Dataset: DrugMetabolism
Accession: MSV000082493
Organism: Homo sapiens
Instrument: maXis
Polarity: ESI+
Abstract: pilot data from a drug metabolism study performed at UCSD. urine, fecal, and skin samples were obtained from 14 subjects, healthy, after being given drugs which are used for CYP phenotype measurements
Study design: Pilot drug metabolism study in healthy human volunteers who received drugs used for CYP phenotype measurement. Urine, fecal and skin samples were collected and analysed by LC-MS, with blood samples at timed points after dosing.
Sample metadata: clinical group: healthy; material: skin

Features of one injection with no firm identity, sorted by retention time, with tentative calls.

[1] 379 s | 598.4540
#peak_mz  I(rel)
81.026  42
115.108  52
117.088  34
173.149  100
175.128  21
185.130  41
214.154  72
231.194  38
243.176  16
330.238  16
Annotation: Best ion formula, uncertain: C30H64NO10+. A better scan would help confirm this. Much of the strong signal is not assigned to this ion.

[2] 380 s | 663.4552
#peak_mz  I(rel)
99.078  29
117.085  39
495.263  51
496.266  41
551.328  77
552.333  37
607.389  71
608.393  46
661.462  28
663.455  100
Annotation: [M+H]+ of C42H63O4P; a weak lead is Tris(2,4-di-tert-butylphenyl)phosphate, CC(C)(C)c1ccc(OP(=O)(Oc2ccc(C(C)(C)C)cc2C(C)(C)C)Oc2ccc(C(C)(C)C)cc2C(C)(C)C)c(C(C)(C)C)c1 or something close to it.

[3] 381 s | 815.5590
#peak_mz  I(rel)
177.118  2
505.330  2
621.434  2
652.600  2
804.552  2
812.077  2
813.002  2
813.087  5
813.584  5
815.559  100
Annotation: Best ion formula, uncertain: C46H81NaO8P+. Another ion of the same compound would help confirm this.

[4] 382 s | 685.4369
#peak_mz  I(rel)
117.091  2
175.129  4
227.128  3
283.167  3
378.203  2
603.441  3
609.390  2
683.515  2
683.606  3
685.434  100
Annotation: Ion formula C42H63NaO4P+; adduct and structure open. Another ion of the same compound would help confirm this.

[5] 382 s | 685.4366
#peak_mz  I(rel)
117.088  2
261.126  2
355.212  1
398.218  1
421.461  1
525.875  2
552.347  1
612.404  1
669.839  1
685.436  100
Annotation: Ion formula C42H63NaO4P+; adduct and structure open. Another ion of the same compound would help confirm this.

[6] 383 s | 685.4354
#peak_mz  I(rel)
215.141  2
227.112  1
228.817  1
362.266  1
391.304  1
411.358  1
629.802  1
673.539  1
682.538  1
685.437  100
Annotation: Ion formula C42H63NaO4P+; adduct and structure open. Another ion of the same compound would help confirm this.

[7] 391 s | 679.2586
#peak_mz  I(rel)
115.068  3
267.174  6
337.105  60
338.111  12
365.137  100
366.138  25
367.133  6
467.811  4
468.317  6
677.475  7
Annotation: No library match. No confident formula.

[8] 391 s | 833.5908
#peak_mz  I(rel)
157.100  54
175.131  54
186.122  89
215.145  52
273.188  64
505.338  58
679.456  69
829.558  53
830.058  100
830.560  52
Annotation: Best ion formula, uncertain: C48H83NO8P+. What was isolated is the M+1 isotope of that ion. (p = 0.65)

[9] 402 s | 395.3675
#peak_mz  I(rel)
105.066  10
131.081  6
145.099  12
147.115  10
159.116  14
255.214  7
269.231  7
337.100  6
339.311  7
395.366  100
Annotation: Best ion formula, uncertain: C29H47+. A better scan would help confirm this.

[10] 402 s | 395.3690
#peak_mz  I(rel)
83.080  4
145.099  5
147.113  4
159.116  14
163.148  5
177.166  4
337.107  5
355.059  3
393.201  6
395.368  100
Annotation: Best ion formula, uncertain: C29H47+. A better scan would help confirm this.

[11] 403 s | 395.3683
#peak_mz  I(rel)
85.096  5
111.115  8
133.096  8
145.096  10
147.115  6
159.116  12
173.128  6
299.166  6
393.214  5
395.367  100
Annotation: Best ion formula, uncertain: C29H47+. A better scan would help confirm this.

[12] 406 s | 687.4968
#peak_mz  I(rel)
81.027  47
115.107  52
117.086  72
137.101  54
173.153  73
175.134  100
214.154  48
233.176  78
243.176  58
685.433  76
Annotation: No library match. No confident formula.

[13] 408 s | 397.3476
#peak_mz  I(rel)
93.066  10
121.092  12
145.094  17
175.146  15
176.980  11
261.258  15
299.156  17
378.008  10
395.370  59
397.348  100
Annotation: Best ion formula, uncertain: C28H45O+. A better scan would help confirm this.

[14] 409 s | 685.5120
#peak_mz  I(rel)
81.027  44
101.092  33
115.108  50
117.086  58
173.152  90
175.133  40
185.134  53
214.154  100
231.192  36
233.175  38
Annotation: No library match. No confident formula.

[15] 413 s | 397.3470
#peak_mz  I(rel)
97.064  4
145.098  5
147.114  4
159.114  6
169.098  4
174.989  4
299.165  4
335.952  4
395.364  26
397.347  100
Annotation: Ion formula C28H45O+; adduct and structure open. A better scan would help confirm this.

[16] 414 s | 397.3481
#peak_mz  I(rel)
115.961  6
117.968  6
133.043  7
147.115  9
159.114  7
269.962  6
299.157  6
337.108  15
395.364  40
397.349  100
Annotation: Best ion formula, uncertain: C28H45O+. A better scan would help confirm this.

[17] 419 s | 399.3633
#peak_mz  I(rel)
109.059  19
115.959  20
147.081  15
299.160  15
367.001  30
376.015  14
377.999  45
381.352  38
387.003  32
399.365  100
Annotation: Best ion formula, uncertain: C28H47O+. A better scan would help confirm this. Much of the strong signal is not assigned to this ion.

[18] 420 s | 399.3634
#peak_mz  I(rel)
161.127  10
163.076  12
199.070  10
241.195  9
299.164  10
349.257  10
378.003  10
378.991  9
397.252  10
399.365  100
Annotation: Best ion formula, uncertain: C28H47O+. A better scan would help confirm this.

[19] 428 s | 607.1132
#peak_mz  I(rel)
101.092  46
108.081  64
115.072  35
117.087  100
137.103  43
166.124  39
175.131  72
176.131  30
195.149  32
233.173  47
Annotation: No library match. No confident formula. Low-mass fragments fit 108.081 C7H10N+.

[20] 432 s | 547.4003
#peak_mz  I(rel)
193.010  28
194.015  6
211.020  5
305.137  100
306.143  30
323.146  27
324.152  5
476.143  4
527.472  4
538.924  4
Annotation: Likely formula C33H54O6 ([M+H]+, ion C33H55O6+). Likely class: Benzene and substituted derivatives. (p = 0.94).
Peak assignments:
- 323.146 C17H23O6+
- 305.137 C17H21O5+
Ranked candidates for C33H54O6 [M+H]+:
- Tris(2-ethylhexyl)trimellitate, CCCCC(CC)COC(=O)c1ccc(C(=O)OCC(CC)CCCC)c(C(=O)OCC(CC)CCCC)c1, p=0.30
- trioctyl benzene-1,2,4-tricarboxylate, CCCCCCCCOC(=O)c1ccc(C(=O)OCCCCCCCC)c(C(=O)OCCCCCCCC)c1, p=0.14
- tris(6-methylheptyl) benzene-1,2,4-tricarboxylate, CC(C)CCCCCOC(=O)c1ccc(C(=O)OCCCCCC(C)C)c(C(=O)OCCCCCC(C)C)c1, p=0.09
- trioctan-2-yl benzene-1,2,4-tricarboxylate, CCCCCCC(C)OC(=O)c1ccc(C(=O)OC(C)CCCCCC)c(C(=O)OC(C)CCCCCC)c1, p=0.04
- other, p=0.43

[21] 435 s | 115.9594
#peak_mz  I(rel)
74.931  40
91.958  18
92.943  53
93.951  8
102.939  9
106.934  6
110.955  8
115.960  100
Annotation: Likely inorganic or metal-containing ion. (p = 0.80)

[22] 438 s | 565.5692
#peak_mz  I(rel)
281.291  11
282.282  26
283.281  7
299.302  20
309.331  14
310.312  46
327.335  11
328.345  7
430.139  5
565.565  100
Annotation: [M+H]+ of C36H72N2O2; a weak lead is N-[2-(hexadecanoylamino)ethyl]octadecanamide, CCCCCCCCCCCCCCCCCC(=O)NCCNC(=O)CCCCCCCCCCCCCCC or something close to it. A better scan would help confirm this. (p = 0.69).
Peak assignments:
- 565.565 C36H73N2O2+ precursor
- 327.335 C20H43N2O+
- 310.312 C20H40NO+
- 299.302 C18H39N2O+
- 281.291 C18H37N2+
Ranked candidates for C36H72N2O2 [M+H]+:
- N-[2-(hexadecanoylamino)ethyl]octadecanamide, CCCCCCCCCCCCCCCCCC(=O)NCCNC(=O)CCCCCCCCCCCCCCC, p=0.69
- other, p=0.31

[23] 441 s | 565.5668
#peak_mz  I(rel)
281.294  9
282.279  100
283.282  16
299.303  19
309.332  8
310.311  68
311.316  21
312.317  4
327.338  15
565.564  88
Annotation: [M+H]+ of C36H72N2O2; probably N-[2-(hexadecanoylamino)ethyl]octadecanamide, CCCCCCCCCCCCCCCCCC(=O)NCCNC(=O)CCCCCCCCCCCCCCC or a near isomer. (p = 0.71).
Peak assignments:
- 565.564 C36H73N2O2+ precursor
- 327.338 C20H43N2O+
- 310.311 C20H40NO+
- 299.303 C18H39N2O+
- 282.279 C18H36NO+
- 281.294 C18H37N2+
Ranked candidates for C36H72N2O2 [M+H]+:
- N-[2-(hexadecanoylamino)ethyl]octadecanamide, CCCCCCCCCCCCCCCCCC(=O)NCCNC(=O)CCCCCCCCCCCCCCC, p=0.71
- other, p=0.29

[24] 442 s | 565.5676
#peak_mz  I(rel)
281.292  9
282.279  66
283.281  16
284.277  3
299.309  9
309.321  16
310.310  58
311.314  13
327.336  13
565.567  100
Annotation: [M+H]+ of C36H72N2O2; probably N-[2-(hexadecanoylamino)ethyl]octadecanamide, CCCCCCCCCCCCCCCCCC(=O)NCCNC(=O)CCCCCCCCCCCCCCC or a near isomer. (p = 0.72).
Peak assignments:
- 565.567 C36H73N2O2+ precursor
- 327.336 C20H43N2O+
- 310.310 C20H40NO+
- 282.279 C18H36NO+
- 281.292 C18H37N2+
Ranked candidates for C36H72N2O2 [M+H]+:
- N-[2-(hexadecanoylamino)ethyl]octadecanamide, CCCCCCCCCCCCCCCCCC(=O)NCCNC(=O)CCCCCCCCCCCCCCC, p=0.72
- other, p=0.28

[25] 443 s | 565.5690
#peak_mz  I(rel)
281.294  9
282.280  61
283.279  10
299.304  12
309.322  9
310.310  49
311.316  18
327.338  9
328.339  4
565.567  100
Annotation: [M+H]+ of C36H72N2O2; probably N-[2-(hexadecanoylamino)ethyl]octadecanamide, CCCCCCCCCCCCCCCCCC(=O)NCCNC(=O)CCCCCCCCCCCCCCC or a near isomer. (p = 0.72).
Peak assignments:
- 565.567 C36H73N2O2+ precursor
- 327.338 C20H43N2O+
- 310.310 C20H40NO+
- 299.304 C18H39N2O+
- 282.280 C18H36NO+
- 281.294 C18H37N2+
Ranked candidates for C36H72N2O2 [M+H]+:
- N-[2-(hexadecanoylamino)ethyl]octadecanamide, CCCCCCCCCCCCCCCCCC(=O)NCCNC(=O)CCCCCCCCCCCCCCC, p=0.72
- other, p=0.28

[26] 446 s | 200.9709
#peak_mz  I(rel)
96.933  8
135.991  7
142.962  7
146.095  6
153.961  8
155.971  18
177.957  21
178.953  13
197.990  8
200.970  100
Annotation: Likely inorganic or metal-containing ion. A better scan would help confirm this. (p = 0.78)

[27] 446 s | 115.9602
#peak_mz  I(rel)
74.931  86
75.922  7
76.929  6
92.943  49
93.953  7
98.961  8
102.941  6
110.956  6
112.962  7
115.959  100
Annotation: Likely inorganic or metal-containing ion. (p = 0.80)

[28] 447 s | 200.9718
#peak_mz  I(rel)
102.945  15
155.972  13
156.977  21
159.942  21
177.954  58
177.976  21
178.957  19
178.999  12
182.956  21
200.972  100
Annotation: Likely inorganic or metal-containing ion. A better scan would help confirm this. (p = 0.78)

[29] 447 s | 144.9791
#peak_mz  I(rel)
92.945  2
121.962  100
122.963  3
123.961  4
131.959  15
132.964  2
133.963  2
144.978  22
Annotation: Likely inorganic or metal-containing ion. A better scan would help confirm this. (p = 0.68)

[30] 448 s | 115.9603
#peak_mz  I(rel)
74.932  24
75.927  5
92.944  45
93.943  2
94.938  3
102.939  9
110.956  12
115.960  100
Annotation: Likely inorganic or metal-containing ion. (p = 0.80)

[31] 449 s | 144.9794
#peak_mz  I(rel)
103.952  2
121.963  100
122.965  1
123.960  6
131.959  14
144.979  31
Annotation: Likely inorganic or metal-containing ion. A better scan would help confirm this. (p = 0.68)

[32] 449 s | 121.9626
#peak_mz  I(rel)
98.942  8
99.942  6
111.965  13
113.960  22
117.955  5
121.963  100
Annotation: Likely inorganic or metal-containing ion. A better scan would help confirm this. (p = 0.77)

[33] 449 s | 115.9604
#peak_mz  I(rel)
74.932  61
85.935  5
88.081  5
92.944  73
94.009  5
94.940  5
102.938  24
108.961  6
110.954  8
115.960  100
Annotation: Likely inorganic or metal-containing ion. (p = 0.80)

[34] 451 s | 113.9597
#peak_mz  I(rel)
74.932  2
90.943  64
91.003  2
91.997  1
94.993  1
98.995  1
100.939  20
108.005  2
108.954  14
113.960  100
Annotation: Likely inorganic or metal-containing ion. (p = 0.80)
